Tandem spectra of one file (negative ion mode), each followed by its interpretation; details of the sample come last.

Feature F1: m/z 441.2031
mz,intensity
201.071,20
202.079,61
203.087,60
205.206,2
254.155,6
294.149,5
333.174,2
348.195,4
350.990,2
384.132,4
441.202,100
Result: Formula candidates: C24H29N2O6- 0.72. The first would be C24H30N2O6 as [M-H]-. Assuming C24H29N2O6-: main product ions: 294.149 C19H20NO2-, 254.155 C17H20NO-. tR 92 s. Energy setting: 40.

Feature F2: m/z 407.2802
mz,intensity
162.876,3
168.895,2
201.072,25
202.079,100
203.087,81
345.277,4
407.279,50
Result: Composition C24H39O5-; not identified further. tR 92 s. Energy setting: 40.

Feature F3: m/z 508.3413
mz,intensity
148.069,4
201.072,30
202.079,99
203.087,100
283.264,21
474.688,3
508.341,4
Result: Formula candidates: C25H51NO7P- 0.33; C32H46NO4- 0.16. tR 90 s. Energy setting: 40.

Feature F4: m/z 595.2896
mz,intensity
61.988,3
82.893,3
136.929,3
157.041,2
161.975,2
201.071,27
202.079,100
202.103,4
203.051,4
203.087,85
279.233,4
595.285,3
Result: Tentatively the lipid LPI 18:2 (C27H49O12P, [M-H]-). tR 96 s. Energy setting: 40.
Assigned peaks: 595.285: C27H48O12P- precursor | 279.233: C18H31O2-

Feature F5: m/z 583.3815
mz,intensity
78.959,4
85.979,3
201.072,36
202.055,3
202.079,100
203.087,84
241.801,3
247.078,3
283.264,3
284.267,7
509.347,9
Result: Likely the lipid LPC 18:0 (C26H54NO7P, [M+CH3COO]-). What was isolated is the M+1 isotope of that ion. tR 100 s. Energy setting: 40.

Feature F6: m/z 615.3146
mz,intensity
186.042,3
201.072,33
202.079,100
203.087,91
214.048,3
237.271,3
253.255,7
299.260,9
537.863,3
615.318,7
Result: Ion formula probably C27H52O13P-. This ion alone may not settle the call. tR 89 s. Energy setting: 40.
Assigned peaks: 615.318: C27H52O13P- precursor | 299.260: C18H35O3-

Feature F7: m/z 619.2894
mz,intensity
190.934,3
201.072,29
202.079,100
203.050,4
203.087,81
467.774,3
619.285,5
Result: Likely the lipid LPI 20:4 (C29H49O12P, [M-H]-). A better scan would help confirm this. tR 99 s. Energy setting: 40.

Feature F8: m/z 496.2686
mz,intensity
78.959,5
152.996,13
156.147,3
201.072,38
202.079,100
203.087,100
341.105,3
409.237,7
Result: Tentatively the lipid LPS 16:0 (C22H44NO9P, [M-H]-). tR 90 s. Energy setting: 40.
Assigned peaks: 409.237: C19H38O7P- (loss of C3H5NO2) | 152.996: C3H6O5P- | 78.959: O3P-

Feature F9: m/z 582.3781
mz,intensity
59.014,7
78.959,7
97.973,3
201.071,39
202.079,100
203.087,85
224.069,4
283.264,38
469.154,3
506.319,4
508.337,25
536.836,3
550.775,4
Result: Likely the lipid LPC 18:0 (C26H54NO7P, [M+CH3COO]-). tR 94 s. Energy setting: 40.
Assigned peaks: 283.264: C18H35O2- | 78.959: O3P- | 59.014: C2H3O2-

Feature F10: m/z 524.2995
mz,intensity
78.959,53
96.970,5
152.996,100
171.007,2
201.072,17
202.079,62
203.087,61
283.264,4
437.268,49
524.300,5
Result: Likely the lipid LPS 18:0 (C24H48NO9P, [M-H]-). tR 97 s. Energy setting: 40.
Assigned peaks: 524.300: C24H47NO9P- precursor | 437.268: C21H42O7P- (loss of C3H5NO2) | 152.996: C3H6O5P- | 96.970: H2O4P- | 78.959: O3P-

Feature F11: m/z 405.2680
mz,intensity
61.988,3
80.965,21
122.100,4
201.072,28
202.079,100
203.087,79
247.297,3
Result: Formula candidates: C21H41O5S- 0.14. tR 94 s. Energy setting: 40.

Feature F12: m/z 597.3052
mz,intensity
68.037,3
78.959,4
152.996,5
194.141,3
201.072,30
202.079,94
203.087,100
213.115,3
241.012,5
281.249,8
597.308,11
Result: Ion C27H50O12P-, likely [M-H]- of C27H51O12P; structure open. Likely class: Glycerophospholipids. tR 94 s. Energy setting: 40.
Assigned peaks: 597.308: C27H50O12P- precursor | 281.249: C18H33O2- | 241.012: C6H10O8P- | 152.996: C3H6O5P- | 78.959: O3P-

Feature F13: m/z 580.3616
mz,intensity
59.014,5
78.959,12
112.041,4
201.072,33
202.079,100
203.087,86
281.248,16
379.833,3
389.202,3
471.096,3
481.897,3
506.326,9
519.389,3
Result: Tentatively the lipid LPC 18:1 (C26H52NO7P, [M+CH3COO]-). The spectrum may be mixed. tR 88 s. Energy setting: 40.
Assigned peaks: 506.326: C25H49NO7P- (loss of C3H6O2) | 281.248: C18H33O2- | 112.041: C5H6NO2- | 78.959: O3P- | 59.014: C2H3O2-

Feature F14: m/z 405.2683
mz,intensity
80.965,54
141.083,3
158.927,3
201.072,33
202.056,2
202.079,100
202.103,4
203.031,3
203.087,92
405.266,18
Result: Formula candidates: C21H41O5S- 0.08. tR 100 s. Energy setting: 40.

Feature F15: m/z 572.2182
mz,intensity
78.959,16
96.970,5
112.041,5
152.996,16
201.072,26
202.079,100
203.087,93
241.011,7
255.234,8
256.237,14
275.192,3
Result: Unassigned. The spectrum may be mixed. tR 88 s. Energy setting: 40.

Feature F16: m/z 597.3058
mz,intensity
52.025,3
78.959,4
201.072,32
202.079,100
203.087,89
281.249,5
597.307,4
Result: Ion C27H50O12P-, likely [M-H]- of C27H51O12P; structure open. Likely class: Glycerophospholipids. tR 100 s. Energy setting: 40.
Assigned peaks: 597.307: C27H50O12P- precursor | 281.249: C18H33O2-

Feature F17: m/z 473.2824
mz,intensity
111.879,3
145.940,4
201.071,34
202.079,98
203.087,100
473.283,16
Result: Formula candidates: C28H42O4P- 0.37. tR 94 s. Energy setting: 40.

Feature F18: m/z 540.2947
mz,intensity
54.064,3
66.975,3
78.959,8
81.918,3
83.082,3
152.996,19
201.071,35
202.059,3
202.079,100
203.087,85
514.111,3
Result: Formula candidates: C24H47NO10P- 0.49. tR 96 s. Energy setting: 40.

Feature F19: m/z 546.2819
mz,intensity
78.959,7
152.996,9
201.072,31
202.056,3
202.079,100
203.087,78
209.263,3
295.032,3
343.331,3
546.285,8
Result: Tentatively the lipid LPS 18:0 (C24H48NO9P, [M+Na-2H]-). This ion alone may not settle the call. tR 93 s. Energy setting: 40.
Assigned peaks: 546.285: C24H46NNaO9P- precursor | 78.959: O3P-

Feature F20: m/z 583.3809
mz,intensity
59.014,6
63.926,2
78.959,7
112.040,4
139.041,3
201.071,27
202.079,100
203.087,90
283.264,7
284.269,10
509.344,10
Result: Likely the lipid LPC 18:0 (C26H54NO7P, [M+CH3COO]-). What was isolated is the M+1 isotope of that ion. tR 88 s. Energy setting: 40.

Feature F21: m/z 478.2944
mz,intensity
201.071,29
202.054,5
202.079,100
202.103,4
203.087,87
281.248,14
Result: Ion formula probably C23H45NO7P-. Likely class: Glycerophospholipids. tR 89 s. Energy setting: 40.
Assigned peaks: 281.248: C18H33O2-

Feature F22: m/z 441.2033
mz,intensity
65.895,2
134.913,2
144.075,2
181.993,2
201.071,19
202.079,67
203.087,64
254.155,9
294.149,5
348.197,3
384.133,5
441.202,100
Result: Formula candidates: C24H29N2O6- 0.67. The first would be C24H30N2O6 as [M-H]-. Assuming C24H29N2O6-: main product ions: 348.197 C23H26NO2-, 294.149 C19H20NO2-, 254.155 C17H20NO-. tR 97 s. Energy setting: 40.

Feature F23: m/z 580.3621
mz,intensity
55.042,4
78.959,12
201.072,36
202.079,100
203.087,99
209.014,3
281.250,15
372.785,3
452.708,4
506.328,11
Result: Tentatively the lipid LPC 18:1 (C26H52NO7P, [M+CH3COO]-). tR 94 s. Energy setting: 40.
Assigned peaks: 78.959: O3P-

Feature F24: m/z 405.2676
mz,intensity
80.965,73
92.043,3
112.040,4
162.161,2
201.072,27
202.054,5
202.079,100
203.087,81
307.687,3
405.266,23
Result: Formula candidates: C21H41O5S- 0.26. tR 89 s. Energy setting: 40.

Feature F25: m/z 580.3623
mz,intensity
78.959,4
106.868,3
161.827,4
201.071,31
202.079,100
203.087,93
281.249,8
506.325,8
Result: Tentatively the lipid LPC 18:1 (C26H52NO7P, [M+CH3COO]-). tR 99 s. Energy setting: 40.
Assigned peaks: 506.325: C25H49NO7P- (loss of C3H6O2) | 281.249: C18H33O2-

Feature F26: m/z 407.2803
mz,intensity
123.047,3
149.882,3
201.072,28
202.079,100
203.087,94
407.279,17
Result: Composition C24H39O5-; not identified further. The spectrum may be mixed. tR 98 s. Energy setting: 40.

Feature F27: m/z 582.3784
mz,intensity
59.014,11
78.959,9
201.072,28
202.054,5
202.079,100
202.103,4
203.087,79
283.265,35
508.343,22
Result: Likely the lipid LPC 18:0 (C26H54NO7P, [M+CH3COO]-). tR 100 s. Energy setting: 40.
Assigned peaks: 283.265: C18H35O2- | 78.959: O3P- | 59.014: C2H3O2-

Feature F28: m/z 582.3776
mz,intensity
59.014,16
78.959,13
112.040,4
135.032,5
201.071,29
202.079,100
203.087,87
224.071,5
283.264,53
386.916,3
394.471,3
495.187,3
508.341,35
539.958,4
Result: Likely the lipid LPC 18:0 (C26H54NO7P, [M+CH3COO]-). tR 87 s. Energy setting: 40.
Assigned peaks: 508.341: C25H51NO7P- (loss of C3H6O2) | 283.264: C18H35O2- | 224.071: C14H10NO2- | 78.959: O3P- | 59.014: C2H3O2-

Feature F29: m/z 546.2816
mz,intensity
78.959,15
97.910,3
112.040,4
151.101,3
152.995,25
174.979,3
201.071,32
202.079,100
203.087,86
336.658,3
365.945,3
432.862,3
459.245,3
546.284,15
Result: Tentatively the lipid LPS 18:0 (C24H48NO9P, [M+Na-2H]-). This ion alone may not settle the call. tR 87 s. Energy setting: 40.
Assigned peaks: 546.284: C24H46NNaO9P- precursor | 112.040: C5H6NO2- | 78.959: O3P-

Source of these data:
Instrument: Thermo Orbitrap Exploris 120
This injection: run type: pooled QC; chromatography: HILIC; Premier ZHILIC column (2.1 × 100 mm, 1.7 μm); material: Colon
Study: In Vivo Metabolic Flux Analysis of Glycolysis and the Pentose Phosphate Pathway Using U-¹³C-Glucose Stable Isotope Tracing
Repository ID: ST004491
